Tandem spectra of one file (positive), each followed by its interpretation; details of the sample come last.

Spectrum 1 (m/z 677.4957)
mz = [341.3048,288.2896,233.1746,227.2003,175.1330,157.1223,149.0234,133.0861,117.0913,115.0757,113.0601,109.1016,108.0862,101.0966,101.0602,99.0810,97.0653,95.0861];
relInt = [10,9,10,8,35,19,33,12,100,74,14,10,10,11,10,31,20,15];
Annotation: Candidate ion formulas, none certain: C40H69O8+, score 0.15; C47H65O3+, score 0.09. Retention time: 43.3 min.

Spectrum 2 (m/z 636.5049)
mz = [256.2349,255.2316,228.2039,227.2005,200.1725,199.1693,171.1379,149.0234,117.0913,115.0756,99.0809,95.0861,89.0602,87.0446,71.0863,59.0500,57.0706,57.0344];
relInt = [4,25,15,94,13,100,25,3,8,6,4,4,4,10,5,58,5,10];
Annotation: Candidate ion formulas, none certain: C34H70NO9+, score 0.30. Fragments with one fitting formula: 87.0446 C4H7O2+, 59.0500 C3H7O+, 57.0706 C4H9+, 57.0344 C3H5O+. Retention time: 43.2 min.

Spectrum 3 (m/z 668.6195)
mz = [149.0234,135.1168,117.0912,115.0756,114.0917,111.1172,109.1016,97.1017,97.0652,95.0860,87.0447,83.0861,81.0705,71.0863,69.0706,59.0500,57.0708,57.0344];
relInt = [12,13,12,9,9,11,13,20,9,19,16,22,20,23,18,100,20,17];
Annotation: Tentative composition C41H82NO5+. Retention time: 43.1 min.
Annotated peaks: 135.1168 C10H15+; 117.0912 C6H13O2+; 115.0756 C6H11O2+; 111.1172 C8H15+; 109.1016 C8H13+; 97.1017 C7H13+; 97.0652 C6H9O+; 95.0860 C7H11+; 87.0447 C4H7O2+; 83.0861 C6H11+; 81.0705 C6H9+; 71.0863 C5H11+; 69.0706 C5H9+; 59.0500 C3H7O+; 57.0708 C4H9+; 57.0344 C3H5O+

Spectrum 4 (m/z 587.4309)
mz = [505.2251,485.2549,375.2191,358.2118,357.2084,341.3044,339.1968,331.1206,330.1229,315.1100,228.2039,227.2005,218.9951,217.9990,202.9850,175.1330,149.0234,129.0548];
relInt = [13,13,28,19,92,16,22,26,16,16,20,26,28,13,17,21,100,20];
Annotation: Tentative composition C36H59O6+. Retention time: 43.3 min.
Annotated peaks: 375.2191 C22H31O5+; 357.2084 C22H29O4+; 341.3044 C21H41O3+; 227.2005 C14H27O2+; 175.1330 C9H19O3+; 129.0548 C6H9O3+

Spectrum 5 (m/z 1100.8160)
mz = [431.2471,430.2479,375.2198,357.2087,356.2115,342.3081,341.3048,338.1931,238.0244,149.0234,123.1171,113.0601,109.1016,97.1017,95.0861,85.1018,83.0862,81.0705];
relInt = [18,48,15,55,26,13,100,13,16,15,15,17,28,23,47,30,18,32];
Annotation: Fragments with one fitting formula: 97.1017 C7H13+, 85.1018 C6H13+, 83.0862 C6H11+, 81.0705 C6H9+. Retention time: 43.3 min.

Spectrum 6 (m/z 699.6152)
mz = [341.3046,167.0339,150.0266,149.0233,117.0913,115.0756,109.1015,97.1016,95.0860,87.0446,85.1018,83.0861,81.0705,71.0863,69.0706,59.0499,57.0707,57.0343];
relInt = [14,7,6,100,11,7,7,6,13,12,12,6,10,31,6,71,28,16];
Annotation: Tentative composition C42H83O7+. Retention time: 43.2 min.
Annotated peaks: 341.3046 C21H41O3+; 167.0339 C8H7O4+; 117.0913 C6H13O2+; 115.0756 C6H11O2+; 109.1015 C8H13+; 97.1016 C7H13+; 95.0860 C7H11+; 87.0446 C4H7O2+; 85.1018 C6H13+; 83.0861 C6H11+; 81.0705 C6H9+; 71.0863 C5H11+; 69.0706 C5H9+; 59.0499 C3H7O+; 57.0707 C4H9+; 57.0343 C3H5O+

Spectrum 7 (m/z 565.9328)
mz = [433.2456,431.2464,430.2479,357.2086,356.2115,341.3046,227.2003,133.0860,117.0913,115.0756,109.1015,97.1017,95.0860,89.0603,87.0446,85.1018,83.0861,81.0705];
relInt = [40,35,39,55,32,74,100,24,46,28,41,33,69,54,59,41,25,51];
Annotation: Fragments with one fitting formula: 97.1017 C7H13+, 89.0603 C4H9O2+, 87.0446 C4H7O2+, 85.1018 C6H13+, 83.0861 C6H11+. Commonly read as 89.0603 (polyethylene glycol unit), though other structures fit. Retention time: 43.1 min.

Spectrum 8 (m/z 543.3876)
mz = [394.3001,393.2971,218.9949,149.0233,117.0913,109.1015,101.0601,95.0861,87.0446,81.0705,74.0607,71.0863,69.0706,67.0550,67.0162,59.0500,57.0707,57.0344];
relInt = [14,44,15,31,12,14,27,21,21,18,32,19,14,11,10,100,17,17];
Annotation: Fragments with one fitting formula: 87.0446 C4H7O2+, 81.0705 C6H9+, 74.0607 C3H8NO+, 71.0863 C5H11+, 69.0706 C5H9+, 67.0550 C5H7+, 59.0500 C3H7O+, 57.0707 C4H9+, 57.0344 C3H5O+. Retention time: 43.1 min.

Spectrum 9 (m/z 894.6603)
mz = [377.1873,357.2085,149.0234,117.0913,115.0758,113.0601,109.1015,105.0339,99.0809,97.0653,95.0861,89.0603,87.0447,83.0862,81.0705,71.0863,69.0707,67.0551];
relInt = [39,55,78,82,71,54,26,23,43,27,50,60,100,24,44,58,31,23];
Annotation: Fragments with one fitting formula: 89.0603 C4H9O2+, 87.0447 C4H7O2+, 83.0862 C6H11+, 81.0705 C6H9+, 71.0863 C5H11+, 69.0707 C5H9+, 67.0551 C5H7+. Commonly read as 89.0603 (polyethylene glycol unit), though other structures fit. Retention time: 43.3 min.

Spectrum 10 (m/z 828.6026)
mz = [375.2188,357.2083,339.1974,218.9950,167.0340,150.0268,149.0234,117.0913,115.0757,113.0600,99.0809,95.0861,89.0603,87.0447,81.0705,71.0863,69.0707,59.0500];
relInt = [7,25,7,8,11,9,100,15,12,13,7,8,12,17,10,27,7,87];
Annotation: Fragments with one fitting formula: 89.0603 C4H9O2+, 87.0447 C4H7O2+, 81.0705 C6H9+, 71.0863 C5H11+, 69.0707 C5H9+, 59.0500 C3H7O+. Retention time: 43.3 min.

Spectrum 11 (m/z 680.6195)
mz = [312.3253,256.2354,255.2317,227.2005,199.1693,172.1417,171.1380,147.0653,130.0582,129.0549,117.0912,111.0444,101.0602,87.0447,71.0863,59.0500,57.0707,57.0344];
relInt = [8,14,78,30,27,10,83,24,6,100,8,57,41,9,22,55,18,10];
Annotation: Candidate ion formulas, none certain: C42H82NO5+, score 0.70. If right, neutral C42H78O5, [M+NH4]+. Under C42H82NO5+: fragment formulas: 312.3253 C20H42NO+, 255.2317 C16H31O2+, 227.2005 C14H27O2+, 199.1693 C12H23O2+, 171.1380 C10H19O2+, 147.0653 C6H11O4+, 129.0549 C6H9O3+, 117.0912 C6H13O2+, 111.0444 C6H7O2+, 101.0602 C5H9O2+, 87.0447 C4H7O2+, 71.0863 C5H11+, 59.0500 C3H7O+, 57.0707 C4H9+, 57.0344 C3H5O+. Retention time: 43.0 min.

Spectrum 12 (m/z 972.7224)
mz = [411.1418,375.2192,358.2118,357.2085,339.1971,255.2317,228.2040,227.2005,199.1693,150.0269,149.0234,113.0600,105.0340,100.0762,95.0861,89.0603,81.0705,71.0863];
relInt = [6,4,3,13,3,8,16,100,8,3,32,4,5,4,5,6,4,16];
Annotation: Fragments with one fitting formula: 89.0603 C4H9O2+, 71.0863 C5H11+. Retention time: 43.3 min.

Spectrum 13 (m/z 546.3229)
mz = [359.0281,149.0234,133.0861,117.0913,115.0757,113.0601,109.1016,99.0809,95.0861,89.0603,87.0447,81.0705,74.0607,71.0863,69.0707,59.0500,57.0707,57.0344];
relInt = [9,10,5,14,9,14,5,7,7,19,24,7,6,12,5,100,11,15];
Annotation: Candidate ion formulas, none certain: C34H44NO5+, score 0.09. Fragments with one fitting formula: 89.0603 C4H9O2+, 87.0447 C4H7O2+, 81.0705 C6H9+, 74.0607 C3H8NO+, 71.0863 C5H11+, 59.0500 C3H7O+, 57.0707 C4H9+, 57.0344 C3H5O+. Commonly read as 89.0603 (polyethylene glycol unit), though other structures fit. Retention time: 43.3 min.

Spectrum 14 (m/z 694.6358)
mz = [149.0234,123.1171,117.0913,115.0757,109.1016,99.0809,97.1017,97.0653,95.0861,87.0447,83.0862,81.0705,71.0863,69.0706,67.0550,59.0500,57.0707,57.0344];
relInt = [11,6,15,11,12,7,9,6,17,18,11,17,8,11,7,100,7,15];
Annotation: Candidate ion formulas, none certain: C43H84NO5+, score 0.59. If right, neutral C43H80O5, [M+NH4]+. Under C43H84NO5+: peaks explained: 123.1171 C9H15+, 117.0913 C6H13O2+, 115.0757 C6H11O2+, 109.1016 C8H13+, 99.0809 C6H11O+, 97.1017 C7H13+, 97.0653 C6H9O+, 95.0861 C7H11+, 87.0447 C4H7O2+, 83.0862 C6H11+, 81.0705 C6H9+, 71.0863 C5H11+, 69.0706 C5H9+, 67.0550 C5H7+, 59.0500 C3H7O+, 57.0707 C4H9+, 57.0344 C3H5O+. Retention time: 43.2 min.

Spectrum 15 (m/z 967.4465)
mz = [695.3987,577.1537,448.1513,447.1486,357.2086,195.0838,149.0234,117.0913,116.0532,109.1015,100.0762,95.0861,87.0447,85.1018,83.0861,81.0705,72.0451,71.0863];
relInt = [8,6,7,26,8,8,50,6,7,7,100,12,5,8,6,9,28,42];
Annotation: Fragments with one fitting formula: 87.0447 C4H7O2+, 85.1018 C6H13+, 83.0861 C6H11+, 81.0705 C6H9+, 72.0451 C3H6NO+, 71.0863 C5H11+. Retention time: 43.0 min.

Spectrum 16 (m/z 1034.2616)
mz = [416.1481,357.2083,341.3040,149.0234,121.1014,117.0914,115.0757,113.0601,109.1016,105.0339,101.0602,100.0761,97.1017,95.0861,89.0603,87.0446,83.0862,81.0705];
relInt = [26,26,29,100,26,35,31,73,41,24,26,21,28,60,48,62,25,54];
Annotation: Fragments with one fitting formula: 97.1017 C7H13+, 89.0603 C4H9O2+, 87.0446 C4H7O2+, 83.0862 C6H11+, 81.0705 C6H9+. Commonly read as 89.0603 (polyethylene glycol unit), though other structures fit. Retention time: 43.1 min.

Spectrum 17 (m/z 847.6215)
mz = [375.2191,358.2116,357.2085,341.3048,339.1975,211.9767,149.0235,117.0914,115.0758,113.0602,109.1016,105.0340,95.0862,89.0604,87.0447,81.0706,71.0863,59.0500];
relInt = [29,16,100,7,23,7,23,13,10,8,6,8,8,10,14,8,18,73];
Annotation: Fragments with one fitting formula: 95.0862 C7H11+, 89.0604 C4H9O2+, 87.0447 C4H7O2+, 81.0706 C6H9+, 71.0863 C5H11+, 59.0500 C3H7O+. Retention time: 43.3 min.

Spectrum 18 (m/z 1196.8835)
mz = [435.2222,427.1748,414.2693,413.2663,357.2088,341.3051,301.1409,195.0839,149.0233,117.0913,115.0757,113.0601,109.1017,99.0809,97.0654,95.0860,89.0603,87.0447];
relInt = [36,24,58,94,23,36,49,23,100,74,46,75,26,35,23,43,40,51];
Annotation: Fragments with one fitting formula: 89.0603 C4H9O2+, 87.0447 C4H7O2+. Commonly read as 89.0603 (polyethylene glycol unit), though other structures fit. Retention time: 43.1 min.

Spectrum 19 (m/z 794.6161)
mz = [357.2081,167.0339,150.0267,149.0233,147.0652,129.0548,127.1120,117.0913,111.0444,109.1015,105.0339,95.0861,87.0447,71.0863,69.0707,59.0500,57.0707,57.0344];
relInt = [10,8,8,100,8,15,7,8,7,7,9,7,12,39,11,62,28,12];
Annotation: Fragments with one fitting formula: 87.0447 C4H7O2+, 71.0863 C5H11+, 69.0707 C5H9+, 59.0500 C3H7O+, 57.0707 C4H9+, 57.0344 C3H5O+. Retention time: 43.0 min.

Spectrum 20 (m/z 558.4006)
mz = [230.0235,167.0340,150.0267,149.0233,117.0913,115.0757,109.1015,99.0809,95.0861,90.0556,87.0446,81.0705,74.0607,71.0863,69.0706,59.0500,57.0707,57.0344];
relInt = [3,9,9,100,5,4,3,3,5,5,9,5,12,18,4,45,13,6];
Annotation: Fragments with one fitting formula: 87.0446 C4H7O2+, 74.0607 C3H8NO+, 71.0863 C5H11+, 59.0500 C3H7O+, 57.0707 C4H9+, 57.0344 C3H5O+. Retention time: 43.1 min.

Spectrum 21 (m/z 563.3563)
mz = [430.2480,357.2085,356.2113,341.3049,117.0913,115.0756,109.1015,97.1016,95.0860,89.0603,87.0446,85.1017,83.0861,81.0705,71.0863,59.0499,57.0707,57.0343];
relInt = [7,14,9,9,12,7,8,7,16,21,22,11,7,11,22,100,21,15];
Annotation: Candidate ion formulas, none certain: C32H51O8+, score 0.21. Fragments with one fitting formula: 97.1016 C7H13+, 89.0603 C4H9O2+, 87.0446 C4H7O2+, 85.1017 C6H13+, 83.0861 C6H11+, 71.0863 C5H11+, 59.0499 C3H7O+, 57.0707 C4H9+, 57.0343 C3H5O+. Commonly read as 89.0603 (polyethylene glycol unit), though other structures fit. Retention time: 43.2 min.

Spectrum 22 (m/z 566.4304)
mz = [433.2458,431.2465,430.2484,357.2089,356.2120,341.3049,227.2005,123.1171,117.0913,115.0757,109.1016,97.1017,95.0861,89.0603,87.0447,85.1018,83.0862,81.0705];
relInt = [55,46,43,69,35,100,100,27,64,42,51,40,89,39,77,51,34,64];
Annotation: Fragments with one fitting formula: 97.1017 C7H13+, 89.0603 C4H9O2+, 87.0447 C4H7O2+, 85.1018 C6H13+, 83.0862 C6H11+, 81.0705 C6H9+. Commonly read as 89.0603 (polyethylene glycol unit), though other structures fit. Retention time: 43.3 min.

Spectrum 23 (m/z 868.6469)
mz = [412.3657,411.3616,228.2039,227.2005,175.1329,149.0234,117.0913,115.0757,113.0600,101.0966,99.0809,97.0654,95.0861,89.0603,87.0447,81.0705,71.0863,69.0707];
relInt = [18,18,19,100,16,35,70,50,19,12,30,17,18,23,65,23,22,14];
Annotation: Fragments with one fitting formula: 89.0603 C4H9O2+, 87.0447 C4H7O2+, 81.0705 C6H9+, 71.0863 C5H11+, 69.0707 C5H9+. Commonly read as 89.0603 (polyethylene glycol unit), though other structures fit. Retention time: 43.3 min.

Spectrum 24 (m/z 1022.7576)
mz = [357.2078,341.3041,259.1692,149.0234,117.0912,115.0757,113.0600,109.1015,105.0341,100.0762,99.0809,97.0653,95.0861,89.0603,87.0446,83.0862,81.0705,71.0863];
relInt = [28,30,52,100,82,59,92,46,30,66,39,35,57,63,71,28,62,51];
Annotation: Tentative composition C51H108NO18+. This spectrum alone may not be enough to confirm it. Retention time: 43.1 min.
Annotated peaks: 357.2078 C22H29O4+; 341.3041 C21H41O3+; 259.1692 C17H23O2+; 117.0912 C6H13O2+; 115.0757 C6H11O2+; 113.0600 C6H9O2+; 109.1015 C8H13+; 105.0341 C7H5O+; 99.0809 C6H11O+; 97.0653 C6H9O+; 95.0861 C7H11+; 89.0603 C4H9O2+; 87.0446 C4H7O2+; 83.0862 C6H11+; 81.0705 C6H9+; 71.0863 C5H11+

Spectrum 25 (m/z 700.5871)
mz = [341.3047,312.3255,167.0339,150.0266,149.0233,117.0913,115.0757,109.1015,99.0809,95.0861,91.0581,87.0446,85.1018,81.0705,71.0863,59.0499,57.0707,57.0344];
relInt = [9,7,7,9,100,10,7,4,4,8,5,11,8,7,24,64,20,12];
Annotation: Fragments with one fitting formula: 87.0446 C4H7O2+, 85.1018 C6H13+, 81.0705 C6H9+, 71.0863 C5H11+, 59.0499 C3H7O+, 57.0707 C4H9+, 57.0344 C3H5O+. Retention time: 43.3 min.

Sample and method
Species: Theonella swinhoei
Instrument: Q Exactive
Strain: yellow chemotype
Dataset: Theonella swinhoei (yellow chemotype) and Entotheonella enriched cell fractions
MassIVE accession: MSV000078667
